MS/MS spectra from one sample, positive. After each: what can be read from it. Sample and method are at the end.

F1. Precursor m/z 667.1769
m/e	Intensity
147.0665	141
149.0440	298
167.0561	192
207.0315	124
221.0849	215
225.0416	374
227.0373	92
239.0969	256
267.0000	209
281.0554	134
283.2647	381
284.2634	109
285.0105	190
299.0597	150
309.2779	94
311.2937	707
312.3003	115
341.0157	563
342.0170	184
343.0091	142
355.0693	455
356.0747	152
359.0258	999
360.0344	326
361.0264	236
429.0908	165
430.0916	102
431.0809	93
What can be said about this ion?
Likely siloxane background ion. (p = 0.95). RT 9.5 min.

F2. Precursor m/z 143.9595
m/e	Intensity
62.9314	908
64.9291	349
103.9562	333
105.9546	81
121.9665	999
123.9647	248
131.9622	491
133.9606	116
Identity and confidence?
Likely inorganic or metal-containing ion. (p = 0.80). RT 9.6 min.

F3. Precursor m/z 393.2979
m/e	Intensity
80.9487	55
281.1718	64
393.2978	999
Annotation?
Ion formula C22H42NaO4+; adduct and structure open. A better scan would help confirm this. RT 9.7 min.

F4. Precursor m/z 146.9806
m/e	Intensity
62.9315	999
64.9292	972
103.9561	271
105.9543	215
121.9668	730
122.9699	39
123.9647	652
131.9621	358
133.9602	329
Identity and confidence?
Likely inorganic or metal-containing ion. (p = 0.80). RT 9.8 min.

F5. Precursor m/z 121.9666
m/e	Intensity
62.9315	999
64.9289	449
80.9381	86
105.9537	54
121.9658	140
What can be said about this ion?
Likely inorganic or metal-containing ion. (p = 0.80). RT 9.8 min.

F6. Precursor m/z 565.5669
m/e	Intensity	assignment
281.2951	170	C18H37N2+
282.2795	993	C18H36NO+
283.2828	183
284.2868	23
299.3051	237
300.3088	43
309.3266	181	C20H41N2+
310.3110	999	C20H40NO+
311.3139	199
312.3186	22
327.3372	217	C20H43N2O+
328.3404	50
565.5656	79	precursor
Identity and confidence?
[M+H]+ of C36H72N2O2; probably N-[2-(hexadecanoylamino)ethyl]octadecanamide, CCCCCCCCCCCCCCCCCC(=O)NCCNC(=O)CCCCCCCCCCCCCCC or a near isomer. (p = 0.73). RT 9.9 min.
Ranked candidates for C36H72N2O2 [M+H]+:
  N-[2-(hexadecanoylamino)ethyl]octadecanamide, CCCCCCCCCCCCCCCCCC(=O)NCCNC(=O)CCCCCCCCCCCCCCC: 73%
  not listed: 27%

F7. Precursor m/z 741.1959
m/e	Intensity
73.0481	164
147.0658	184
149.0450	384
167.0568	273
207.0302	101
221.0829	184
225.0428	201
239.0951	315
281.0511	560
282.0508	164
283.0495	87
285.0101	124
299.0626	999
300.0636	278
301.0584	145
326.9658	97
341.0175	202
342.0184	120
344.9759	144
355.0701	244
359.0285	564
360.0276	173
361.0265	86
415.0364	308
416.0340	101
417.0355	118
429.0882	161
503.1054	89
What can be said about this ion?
Low-mass fragments fit 167.0568 C6H7N4O2+, 149.0450 C5H9O5+, 147.0658 C6H11O4+. RT 9.9 min.

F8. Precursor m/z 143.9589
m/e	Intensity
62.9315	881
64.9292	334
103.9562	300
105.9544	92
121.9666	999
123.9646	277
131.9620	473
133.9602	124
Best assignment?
Likely inorganic or metal-containing ion. (p = 0.80). RT 10.2 min.

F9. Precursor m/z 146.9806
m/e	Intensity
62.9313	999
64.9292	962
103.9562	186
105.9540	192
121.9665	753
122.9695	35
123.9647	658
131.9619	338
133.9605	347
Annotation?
Likely inorganic or metal-containing ion. (p = 0.80). RT 10.3 min.

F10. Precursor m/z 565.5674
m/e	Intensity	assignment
281.2947	173
282.2795	922	C18H36NO+
283.2820	201
299.3047	233
309.3239	138
310.3107	999	C20H40NO+
311.3117	201
327.3383	249	C20H43N2O+
328.3507	43
393.2926	51
563.3711	57
563.4975	55
Best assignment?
[M+H]+ of C36H72N2O2; probably N-[2-(hexadecanoylamino)ethyl]octadecanamide, CCCCCCCCCCCCCCCCCC(=O)NCCNC(=O)CCCCCCCCCCCCCCC or a near isomer. Likely class: Fatty Acyls. (p = 0.73). RT 10.4 min.
Ranked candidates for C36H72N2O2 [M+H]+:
  N-[2-(hexadecanoylamino)ethyl]octadecanamide, CCCCCCCCCCCCCCCCCC(=O)NCCNC(=O)CCCCCCCCCCCCCCC: 73%
  not listed: 27%

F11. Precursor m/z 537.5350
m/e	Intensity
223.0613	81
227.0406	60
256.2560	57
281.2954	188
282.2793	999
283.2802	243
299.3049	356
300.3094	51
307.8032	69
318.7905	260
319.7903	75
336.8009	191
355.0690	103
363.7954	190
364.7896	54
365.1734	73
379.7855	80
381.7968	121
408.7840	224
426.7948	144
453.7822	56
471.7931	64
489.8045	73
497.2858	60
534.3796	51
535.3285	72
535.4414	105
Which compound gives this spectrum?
Tentatively N-[2-(hexadecanoylamino)ethyl]hexadecanamide, CCCCCCCCCCCCCCCC(=O)NCCNC(=O)CCCCCCCCCCCCCCC or a related isomer (C34H68N2O2, [M+H]+). Some main peaks are unassigned, so the spectrum may be mixed. RT 10.5 min.

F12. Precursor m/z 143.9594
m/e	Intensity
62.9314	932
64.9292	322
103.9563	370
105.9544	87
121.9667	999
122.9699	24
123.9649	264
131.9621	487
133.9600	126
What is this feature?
Likely inorganic or metal-containing ion. (p = 0.80). RT 10.6 min.

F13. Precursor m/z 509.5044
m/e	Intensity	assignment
225.2311	45
226.2182	129
243.2437	23
253.2636	163	C16H33N2+
254.2485	999	C16H32NO+
255.2511	150
271.2742	150	C16H35N2O+
281.2982	170
282.2790	895	C18H36NO+
283.2838	220
284.2854	28
299.3055	121	C18H39N2O+
300.3120	42
309.3263	33
310.3111	171	C20H40NO+
311.3141	25
327.3320	33
507.3299	27
509.5066	29	precursor
What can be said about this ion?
Tentatively N-[2-(tetradecanoylamino)ethyl]hexadecanamide, CCCCCCCCCCCCCCCC(=O)NCCNC(=O)CCCCCCCCCCCCC or a related isomer (C32H64N2O2, [M+H]+). Likely class: Fatty Acyls. (p = 0.50). RT 10.7 min.
Ranked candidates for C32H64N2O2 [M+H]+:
  N-[2-(tetradecanoylamino)ethyl]hexadecanamide, CCCCCCCCCCCCCCCC(=O)NCCNC(=O)CCCCCCCCCCCCC: 50%
  not listed: 50%

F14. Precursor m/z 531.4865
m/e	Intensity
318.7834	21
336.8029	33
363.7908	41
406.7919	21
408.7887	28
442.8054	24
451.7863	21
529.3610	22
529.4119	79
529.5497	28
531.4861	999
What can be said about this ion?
Ion formula C32H64N2NaO2+; adduct and structure open. Another ion of the same compound would help confirm this. RT 10.7 min.

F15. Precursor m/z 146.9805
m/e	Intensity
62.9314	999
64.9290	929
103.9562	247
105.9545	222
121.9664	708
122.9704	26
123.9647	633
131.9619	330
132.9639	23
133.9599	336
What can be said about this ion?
Likely inorganic or metal-containing ion. (p = 0.80). RT 10.8 min.

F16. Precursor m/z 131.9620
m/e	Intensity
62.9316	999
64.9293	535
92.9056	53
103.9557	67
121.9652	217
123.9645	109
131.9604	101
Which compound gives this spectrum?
Likely inorganic or metal-containing ion. (p = 0.80). RT 11.1 min.

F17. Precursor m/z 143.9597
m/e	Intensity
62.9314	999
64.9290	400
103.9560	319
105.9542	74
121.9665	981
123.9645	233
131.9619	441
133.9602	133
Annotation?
Likely inorganic or metal-containing ion. (p = 0.80). RT 11.2 min.

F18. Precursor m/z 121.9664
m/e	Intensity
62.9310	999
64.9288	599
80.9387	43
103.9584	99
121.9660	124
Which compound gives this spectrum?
Likely inorganic or metal-containing ion. (p = 0.80). RT 11.3 min.

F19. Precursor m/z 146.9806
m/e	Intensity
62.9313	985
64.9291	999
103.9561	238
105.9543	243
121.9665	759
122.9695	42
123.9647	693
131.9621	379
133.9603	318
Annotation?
Likely inorganic or metal-containing ion. (p = 0.80). RT 11.3 min.

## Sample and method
Sample origin: Acinonyx jubatus
Mass spectrometer: maXis
Time: day 12 of diet change
Material: feces
Health: healthy
Project: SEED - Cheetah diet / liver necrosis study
